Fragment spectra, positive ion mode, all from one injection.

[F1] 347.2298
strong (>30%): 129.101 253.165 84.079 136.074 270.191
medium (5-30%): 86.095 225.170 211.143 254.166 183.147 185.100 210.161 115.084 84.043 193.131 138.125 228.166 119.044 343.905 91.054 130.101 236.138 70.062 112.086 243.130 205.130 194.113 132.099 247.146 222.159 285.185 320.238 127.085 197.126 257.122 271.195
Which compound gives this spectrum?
Ion formula probably C15H31N4O5+. The call may need more than this one scan. (p = 0.63). tR 3.6 min.
Ranked candidates for C15H30N4O5 [M+H]+: isoleucylseryllysine, CCC(C)C(N)C(=O)NC(CO)C(=O)NC(CCCCN)C(=O)O 0.12; not listed 0.88

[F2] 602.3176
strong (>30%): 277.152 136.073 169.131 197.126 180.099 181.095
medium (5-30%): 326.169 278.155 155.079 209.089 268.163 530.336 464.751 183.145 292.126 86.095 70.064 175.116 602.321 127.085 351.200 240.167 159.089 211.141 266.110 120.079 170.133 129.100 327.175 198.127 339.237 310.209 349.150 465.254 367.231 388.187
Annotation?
C30H44N5O8+; most likely C30H43N5O8 as [M+H]+. No structure assigned. This scan alone may not settle the call. (p = 0.85). tR 3.7 min.
Ranked candidates for C30H43N5O8 [M+H]+: COC(=O)C(Cc1ccccc1)NC(=O)C1CCCN1C(=O)C(CCC(=O)O)NC(=O)C(NC(=O)C1CCCN1)C(C)C (in silico) 0.18; not listed 0.82

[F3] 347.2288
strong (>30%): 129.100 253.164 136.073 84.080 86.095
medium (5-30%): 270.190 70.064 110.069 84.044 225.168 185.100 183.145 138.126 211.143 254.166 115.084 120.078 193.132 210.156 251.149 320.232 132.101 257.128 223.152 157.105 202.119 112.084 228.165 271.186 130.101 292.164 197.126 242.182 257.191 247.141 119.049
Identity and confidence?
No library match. No formula scored well. Fragments with one fitting formula: 86.095 C5H12N+, 84.080 C5H10N+, 70.064 C4H8N+. tR 3.7 min.

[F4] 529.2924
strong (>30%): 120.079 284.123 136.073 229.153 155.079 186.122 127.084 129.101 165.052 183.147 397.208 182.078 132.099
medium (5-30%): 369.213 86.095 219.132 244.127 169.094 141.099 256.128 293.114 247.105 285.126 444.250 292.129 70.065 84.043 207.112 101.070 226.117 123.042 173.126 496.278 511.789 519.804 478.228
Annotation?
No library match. No formula scored well. Fragments with one fitting formula: 101.070 C4H9N2O+, 70.065 C4H8N+. tR 3.7 min.

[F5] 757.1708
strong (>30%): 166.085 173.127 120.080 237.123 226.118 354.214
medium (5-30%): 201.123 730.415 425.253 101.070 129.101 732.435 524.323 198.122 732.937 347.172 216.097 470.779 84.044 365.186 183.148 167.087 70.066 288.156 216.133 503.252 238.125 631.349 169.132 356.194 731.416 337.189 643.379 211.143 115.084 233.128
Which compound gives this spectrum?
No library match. No formula scored well. Fragments with one fitting formula: 101.070 C4H9N2O+, 70.066 C4H8N+. tR 3.7 min.

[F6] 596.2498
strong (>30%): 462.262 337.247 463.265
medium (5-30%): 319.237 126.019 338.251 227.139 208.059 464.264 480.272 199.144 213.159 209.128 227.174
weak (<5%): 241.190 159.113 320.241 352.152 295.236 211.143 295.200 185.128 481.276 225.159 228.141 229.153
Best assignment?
Fragment formulas: 208.059 C10H10NO4+, 126.019 C5H4NO3+. Tentatively 3-Sulfocholyltaurine, CC(CCC(=O)NCCS(=O)(=O)O)C1CCC2C3C(O)CC4CC(OS(=O)(=O)O)CCC4(C)C3CC(O)C12C or a related isomer (C26H45NO10S2, [M+H]+). (p = 0.53). tR 3.9 min.
Ranked candidates for C26H45NO10S2 [M+H]+: 3-Sulfocholyltaurine, CC(CCC(=O)NCCS(=O)(=O)O)C1CCC2C3C(O)CC4CC(OS(=O)(=O)O)CCC4(C)C3CC(O)C12C 0.40; CC(CCC(=O)NCCS(=O)(=O)O)C1CCC2C3C(OS(=O)(=O)O)CC4CC(O)CCC4(C)C3CC(O)C12C 0.13; CC(CCC(=O)NCCS(=O)(=O)O)C1CCC2C3C(OS(=O)(=O)O)C(O)C4CC(O)CCC4(C)C3CCC12C 0.06; not listed 0.41

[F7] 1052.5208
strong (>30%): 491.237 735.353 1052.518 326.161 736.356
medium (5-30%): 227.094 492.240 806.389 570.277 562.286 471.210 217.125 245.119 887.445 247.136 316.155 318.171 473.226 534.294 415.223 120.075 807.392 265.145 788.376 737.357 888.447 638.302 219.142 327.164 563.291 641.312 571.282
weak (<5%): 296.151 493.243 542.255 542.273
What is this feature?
Ion formula probably C52H87KNO14S2+. This ion alone may not settle the call. (p = 0.65). tR 4.5 min.

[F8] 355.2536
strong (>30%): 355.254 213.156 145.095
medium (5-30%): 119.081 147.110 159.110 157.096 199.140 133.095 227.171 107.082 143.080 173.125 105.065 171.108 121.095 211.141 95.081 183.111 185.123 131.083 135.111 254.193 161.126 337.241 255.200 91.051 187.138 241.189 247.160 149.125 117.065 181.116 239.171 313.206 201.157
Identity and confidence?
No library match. No formula scored well. Mass differences fit H2O to 337.241, C3H6 to 313.206. Fragments with one fitting formula: 135.111 C5H15N2O2+, 117.065 C4H9N2O2+. tR 4.6 min.

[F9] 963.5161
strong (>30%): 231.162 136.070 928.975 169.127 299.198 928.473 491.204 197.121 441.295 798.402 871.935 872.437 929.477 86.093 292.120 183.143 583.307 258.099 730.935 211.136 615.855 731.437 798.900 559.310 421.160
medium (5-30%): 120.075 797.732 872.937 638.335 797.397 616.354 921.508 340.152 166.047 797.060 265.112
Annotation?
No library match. No formula scored well. Mass differences fit H2O + NH3 to 928.473, C2H2O to 921.508. tR 4.8 min.

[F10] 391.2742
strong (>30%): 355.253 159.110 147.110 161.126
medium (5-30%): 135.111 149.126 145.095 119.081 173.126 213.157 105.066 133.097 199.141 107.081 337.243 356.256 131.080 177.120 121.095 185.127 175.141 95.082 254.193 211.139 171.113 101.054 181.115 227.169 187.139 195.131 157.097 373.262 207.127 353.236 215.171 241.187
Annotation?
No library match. No formula scored well. Mass differences fit 2 H2O to 355.253, 3 H2O to 337.243. Fragments with one fitting formula: 133.097 C5H13N2O2+, 131.080 C5H11N2O2+, 119.081 C4H11N2O2+. tR 4.8 min.

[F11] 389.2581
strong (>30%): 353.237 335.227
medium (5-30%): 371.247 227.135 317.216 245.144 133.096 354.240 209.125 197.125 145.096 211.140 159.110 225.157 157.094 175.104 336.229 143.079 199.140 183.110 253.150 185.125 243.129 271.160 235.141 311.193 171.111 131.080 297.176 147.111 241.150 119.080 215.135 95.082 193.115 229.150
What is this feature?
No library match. No formula scored well. Mass differences fit H2O to 371.247, 2 H2O to 353.237, 3 H2O to 335.227. Fragments with one fitting formula: 145.096 C6H13N2O2+, 131.080 C5H11N2O2+, 119.080 C4H11N2O2+. tR 4.9 min.

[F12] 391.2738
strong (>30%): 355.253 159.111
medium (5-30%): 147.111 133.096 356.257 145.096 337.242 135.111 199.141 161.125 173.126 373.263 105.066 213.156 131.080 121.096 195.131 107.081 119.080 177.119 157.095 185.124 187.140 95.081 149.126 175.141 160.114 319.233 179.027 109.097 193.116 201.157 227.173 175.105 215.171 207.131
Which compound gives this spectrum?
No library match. No formula scored well. Mass differences fit H2O to 373.263, 2 H2O to 355.253, 3 H2O to 337.242. Fragments with one fitting formula: 133.096 C5H13N2O2+, 131.080 C5H11N2O2+, 121.096 C4H13N2O2+, 119.080 C4H11N2O2+, 107.081 C3H11N2O2+. tR 4.9 min.

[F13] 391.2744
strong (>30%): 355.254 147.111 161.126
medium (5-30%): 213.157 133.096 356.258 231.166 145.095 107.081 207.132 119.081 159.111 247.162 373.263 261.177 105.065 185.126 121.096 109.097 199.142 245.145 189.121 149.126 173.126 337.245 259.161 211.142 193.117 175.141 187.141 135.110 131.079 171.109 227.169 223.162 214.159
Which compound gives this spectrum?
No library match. No formula scored well. Mass differences fit H2O to 373.263, 2 H2O to 355.254. Fragments with one fitting formula: 133.096 C5H13N2O2+, 121.096 C4H13N2O2+, 119.081 C4H11N2O2+, 107.081 C3H11N2O2+. tR 5.2 min.

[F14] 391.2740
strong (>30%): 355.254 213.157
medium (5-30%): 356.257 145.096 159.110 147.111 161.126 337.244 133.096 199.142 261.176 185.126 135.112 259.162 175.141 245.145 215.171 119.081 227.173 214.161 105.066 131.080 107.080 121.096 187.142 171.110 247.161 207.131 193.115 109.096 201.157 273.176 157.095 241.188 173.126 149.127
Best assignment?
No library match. No formula scored well. Mass differences fit 2 H2O to 355.254, 3 H2O to 337.244. Fragments with one fitting formula: 145.096 C6H13N2O2+, 133.096 C5H13N2O2+, 131.080 C5H11N2O2+, 121.096 C4H13N2O2+, 119.081 C4H11N2O2+. tR 5.2 min.

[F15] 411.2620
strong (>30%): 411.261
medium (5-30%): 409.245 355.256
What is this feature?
Ion formula probably C20H40KN2O4+. This ion alone may not settle the call. tR 5.4 min.

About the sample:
Source: Mus musculus
Instrument: impact
Method: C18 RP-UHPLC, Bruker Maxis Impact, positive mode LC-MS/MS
Tags: GNPS, Metabolomics, mus musculus
